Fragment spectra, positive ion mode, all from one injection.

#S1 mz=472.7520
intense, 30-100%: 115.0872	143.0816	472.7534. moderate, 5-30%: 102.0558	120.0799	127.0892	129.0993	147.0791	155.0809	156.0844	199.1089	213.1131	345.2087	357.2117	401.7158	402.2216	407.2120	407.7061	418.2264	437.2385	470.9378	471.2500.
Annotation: Low-mass fragments fit 115.0872 C5H11N2O+, 102.0558 C4H8NO2+. No formula scored well. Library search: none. It comes off at 104 s.

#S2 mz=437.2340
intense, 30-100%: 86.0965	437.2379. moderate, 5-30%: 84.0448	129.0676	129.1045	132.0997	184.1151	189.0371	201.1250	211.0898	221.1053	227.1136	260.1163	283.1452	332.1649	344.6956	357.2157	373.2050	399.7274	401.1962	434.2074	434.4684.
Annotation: Low-mass fragments fit 86.0965 C5H12N+, 84.0448 C4H6NO+. Often a marker: 86.0965 (leucine or isoleucine immonium), 84.0448 (glutamate or glutamine fragment); isomers are possible. No formula scored well. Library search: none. It comes off at 105 s.

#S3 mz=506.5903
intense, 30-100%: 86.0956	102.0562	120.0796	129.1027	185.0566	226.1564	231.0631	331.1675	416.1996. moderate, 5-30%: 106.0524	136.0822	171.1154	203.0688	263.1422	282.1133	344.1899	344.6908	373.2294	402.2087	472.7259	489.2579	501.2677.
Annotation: Low-mass fragments fit 129.1027 C6H13N2O+, 86.0956 C5H12N+. Often a marker: 86.0956 (leucine or isoleucine immonium); isomers are possible. No formula scored well. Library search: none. It comes off at 108 s.

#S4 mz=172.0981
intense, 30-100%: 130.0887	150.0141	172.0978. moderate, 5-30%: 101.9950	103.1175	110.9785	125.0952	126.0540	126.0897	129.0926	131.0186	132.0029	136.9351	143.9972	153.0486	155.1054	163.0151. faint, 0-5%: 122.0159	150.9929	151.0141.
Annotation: The ion is C8H14NO3+. A better scan would help confirm this. It comes off at 108 s.

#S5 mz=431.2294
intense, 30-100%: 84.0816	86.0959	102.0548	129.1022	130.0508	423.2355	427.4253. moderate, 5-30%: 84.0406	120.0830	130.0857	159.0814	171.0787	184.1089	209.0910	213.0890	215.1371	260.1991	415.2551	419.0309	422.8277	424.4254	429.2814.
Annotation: Low-mass fragments fit 102.0548 C4H8NO2+, 86.0959 C5H12N+, 84.0816 C5H10N+. Often a marker: 86.0959 (leucine or isoleucine immonium), 84.0816 (lysine or pipecolate immonium); isomers are possible. No formula scored well. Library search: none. It comes off at 109 s.

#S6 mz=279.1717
intense, 30-100%: 86.0959 [C5H12N+ loss of C10H11NO3]	279.1716 [C15H23N2O3+ (precursor)]. moderate, 5-30%: 86.0734	87.0996	95.0891	101.0616	120.0832	132.0444 [C8H6NO+ loss of C7H17NO2]	137.0926 [C4H13N2O3+ loss of C11H10]	139.0934	164.1177	175.0508	175.0838	181.0292	192.0919	199.1610	220.0271	221.1240	237.1092	247.0792	254.0964	276.8792.
Annotation: C15H23N2O3+; most likely C15H22N2O3 as [M+H]+. No structure assigned. Likely class: Carboxylic acids and derivatives. It comes off at 110 s.

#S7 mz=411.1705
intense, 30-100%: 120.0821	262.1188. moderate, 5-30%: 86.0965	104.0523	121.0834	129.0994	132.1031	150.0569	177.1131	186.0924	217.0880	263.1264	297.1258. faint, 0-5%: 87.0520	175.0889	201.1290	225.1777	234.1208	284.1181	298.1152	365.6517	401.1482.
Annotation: Ion formula probably C18H27N4O5S+. It comes off at 111 s.

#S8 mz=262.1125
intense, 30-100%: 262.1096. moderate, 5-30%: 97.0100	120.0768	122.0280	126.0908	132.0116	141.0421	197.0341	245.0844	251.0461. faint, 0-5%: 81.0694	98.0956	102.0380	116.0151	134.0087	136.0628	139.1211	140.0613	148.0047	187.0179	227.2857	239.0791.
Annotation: Neutral losses: NH3 to 245.0844. Candidate ion formulas, none certain: C11H20NO4S+ (57% of fragment height). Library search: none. It comes off at 111 s.

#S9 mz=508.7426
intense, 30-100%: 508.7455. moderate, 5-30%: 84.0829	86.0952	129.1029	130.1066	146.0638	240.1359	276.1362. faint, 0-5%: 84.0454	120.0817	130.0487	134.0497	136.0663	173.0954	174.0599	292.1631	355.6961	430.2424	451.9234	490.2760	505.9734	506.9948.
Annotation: Low-mass fragments fit 129.1029 C6H13N2O+, 120.0817 C8H10N+, 86.0952 C5H12N+, 84.0454 C4H6NO+. Often a marker: 120.0817 (phenylalanine immonium), 86.0952 (leucine or isoleucine immonium), 84.0454 (glutamate or glutamine fragment); isomers are possible. No formula scored well. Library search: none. It comes off at 111 s.

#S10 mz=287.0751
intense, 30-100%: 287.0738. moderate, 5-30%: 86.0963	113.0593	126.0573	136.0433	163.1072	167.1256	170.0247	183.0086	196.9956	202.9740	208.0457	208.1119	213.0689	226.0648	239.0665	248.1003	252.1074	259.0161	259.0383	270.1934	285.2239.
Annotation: Low-mass fragments fit 86.0963 C5H12N+. Often a marker: 86.0963 (leucine or isoleucine immonium); isomers are possible. No formula scored well. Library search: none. It comes off at 112 s.

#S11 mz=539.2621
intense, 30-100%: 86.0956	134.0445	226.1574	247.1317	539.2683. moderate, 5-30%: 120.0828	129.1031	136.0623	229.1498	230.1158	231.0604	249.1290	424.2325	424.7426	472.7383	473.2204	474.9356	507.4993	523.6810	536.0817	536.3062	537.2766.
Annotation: Low-mass fragments fit 129.1031 C6H13N2O+, 86.0956 C5H12N+. Often a marker: 86.0956 (leucine or isoleucine immonium); isomers are possible. No formula scored well. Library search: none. It comes off at 114 s.

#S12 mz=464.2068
intense, 30-100%: 179.0499 [C13H7O+]	308.0927. moderate, 5-30%: 76.0217 [C2H6NS+]	86.0965 [C5H12N+]	102.0526	139.1124 [C9H15O+]	140.1152	162.0201	173.1255	235.1252 [C13H19N2S+]	262.9885	291.0637 [C10H15N2O6S+ loss of C9H19NO2]	308.0019	308.0510	354.2061	370.2046	411.4375	446.2029	447.2040	461.7691	462.2630	464.2049 [C19H34N3O8S+ (precursor)].
Annotation: Likely 4-hydroxynonenal glutathione, CCCCCC(O)C(CC=O)SCC(NC(=O)CCC(N)C(=O)O)C(=O)NCC(=O)O or a close isomer (C19H33N3O8S, [M+H]+). It comes off at 116 s.
Structure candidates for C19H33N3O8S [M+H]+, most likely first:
4-hydroxynonenal glutathione, CCCCCC(O)C(CC=O)SCC(NC(=O)CCC(N)C(=O)O)C(=O)NCC(=O)O (0.34)
GSHNA, CCCCCC1OC(O)CC1SCC(NC(=O)CCC(N)C(=O)O)C(=O)NCC(=O)O (0.20)
something else (0.46)

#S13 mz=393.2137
intense, 30-100%: 120.0810 [C8H10N+]	393.2166 [C19H29N4O5+ (precursor)]. moderate, 5-30%: 86.0987	121.0822	137.0844	177.1004	178.1058	181.0497	262.1207	263.1055	273.0609	279.1708 [C15H23N2O3+ loss of C4H6N2O2]	279.9332	298.9501	305.0504	319.8167	330.1807 [C18H24N3O3+ loss of CH5NO2]	335.9394	347.2145	361.2762	373.2078	374.1846.
Annotation: Ion formula probably C19H29N4O5+. It comes off at 118 s.
Structure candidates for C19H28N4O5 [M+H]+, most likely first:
CC(C)CC(NC(=O)C(Cc1ccccc1)NC(=O)CNC(=O)CN)C(=O)O (0.22)
Phe-Asn-Ile, CCC(C)C(NC(=O)C(CC(N)=O)NC(=O)C(N)Cc1ccccc1)C(=O)O (0.04)
something else (0.74)

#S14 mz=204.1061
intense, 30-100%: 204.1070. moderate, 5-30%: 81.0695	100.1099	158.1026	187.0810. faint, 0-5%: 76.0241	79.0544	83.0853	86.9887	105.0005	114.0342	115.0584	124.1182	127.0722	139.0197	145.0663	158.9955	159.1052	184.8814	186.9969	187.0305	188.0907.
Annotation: Ion formula probably C9H18NO2S+. A better scan would help confirm this. It comes off at 118 s.

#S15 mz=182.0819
intense, 30-100%: 136.0762 [C8H10NO+ loss of CH2O2]	154.0881. moderate, 5-30%: 113.9645	141.9607	142.9712	150.9763	159.0078	159.9685	177.9787	182.0824 [C9H12NO3+ (precursor)]. faint, 0-5%: 119.0694	121.0773	131.0004	134.0874	136.0458	137.1340	139.9598	142.0121	154.0553	157.9693	160.0673	163.1490.
Annotation: C9H12NO3+; most likely C9H11NO3 as [M+H]+. No structure assigned. A better scan would help confirm this. It comes off at 119 s.
Structure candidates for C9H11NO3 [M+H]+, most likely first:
3-Hydroxyphenylalanine, NC(Cc1cccc(O)c1)C(=O)O (0.11)
something else (0.89)

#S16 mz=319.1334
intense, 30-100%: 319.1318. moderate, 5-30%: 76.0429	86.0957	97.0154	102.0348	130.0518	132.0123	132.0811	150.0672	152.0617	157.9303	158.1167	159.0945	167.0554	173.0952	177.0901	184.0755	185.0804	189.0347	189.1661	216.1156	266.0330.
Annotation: Low-mass fragments fit 132.0811 C9H10N+, 102.0348 C7H4N+, 86.0957 C5H12N+. No formula scored well. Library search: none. It comes off at 119 s.

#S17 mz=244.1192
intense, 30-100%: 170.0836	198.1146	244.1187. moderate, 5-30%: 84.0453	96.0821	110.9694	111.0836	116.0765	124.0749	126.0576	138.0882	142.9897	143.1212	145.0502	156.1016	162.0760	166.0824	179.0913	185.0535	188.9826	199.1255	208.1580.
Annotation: Ion formula probably C11H18NO5+. It comes off at 120 s.

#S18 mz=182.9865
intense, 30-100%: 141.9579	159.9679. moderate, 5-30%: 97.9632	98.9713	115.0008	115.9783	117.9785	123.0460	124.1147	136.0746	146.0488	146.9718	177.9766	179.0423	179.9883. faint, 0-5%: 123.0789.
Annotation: Likely inorganic or metal-containing ion. It comes off at 123 s.

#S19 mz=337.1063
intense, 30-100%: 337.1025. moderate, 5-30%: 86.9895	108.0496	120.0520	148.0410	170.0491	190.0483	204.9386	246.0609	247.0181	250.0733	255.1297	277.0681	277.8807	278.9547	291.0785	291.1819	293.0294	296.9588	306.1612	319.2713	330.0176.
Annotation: Ion formula probably C15H22KO6+. Another ion of the same compound would help confirm this. It comes off at 124 s.

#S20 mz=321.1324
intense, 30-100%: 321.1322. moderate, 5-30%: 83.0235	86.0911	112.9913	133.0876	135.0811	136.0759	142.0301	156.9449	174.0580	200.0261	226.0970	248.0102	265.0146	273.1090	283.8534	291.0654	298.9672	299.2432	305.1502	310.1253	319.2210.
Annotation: The ion is C15H22NaO6+. Another ion of the same compound would help confirm this. It comes off at 126 s.

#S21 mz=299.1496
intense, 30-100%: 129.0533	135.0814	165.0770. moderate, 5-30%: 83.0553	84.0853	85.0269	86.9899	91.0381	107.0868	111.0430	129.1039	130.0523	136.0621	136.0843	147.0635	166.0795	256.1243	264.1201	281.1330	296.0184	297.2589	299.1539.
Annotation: The ion is C15H23O6+. A better scan would help confirm this. It comes off at 127 s.

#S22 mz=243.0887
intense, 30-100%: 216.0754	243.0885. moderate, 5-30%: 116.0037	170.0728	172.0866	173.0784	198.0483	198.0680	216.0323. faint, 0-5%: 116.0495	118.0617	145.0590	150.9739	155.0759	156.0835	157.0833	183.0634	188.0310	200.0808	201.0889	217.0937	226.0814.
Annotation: Tentatively lumichrome, Cc1cc2nc3[nH]c(=O)[nH]c(=O)c3nc2cc1C (C12H10N4O2, [M+H]+). It comes off at 127 s.

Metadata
Organism: Mus musculus
Mass spectrometer: Bruker impact HD (Q-TOF)
Preparation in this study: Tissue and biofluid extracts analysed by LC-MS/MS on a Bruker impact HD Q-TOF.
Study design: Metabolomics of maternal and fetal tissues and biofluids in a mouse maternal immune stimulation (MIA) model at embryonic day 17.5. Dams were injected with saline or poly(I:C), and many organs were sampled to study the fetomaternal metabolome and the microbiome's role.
Time: embryonic day 17.5
Treatment: poly(I:C) (maternal immune stimulation)
Material: maternal brain
Project: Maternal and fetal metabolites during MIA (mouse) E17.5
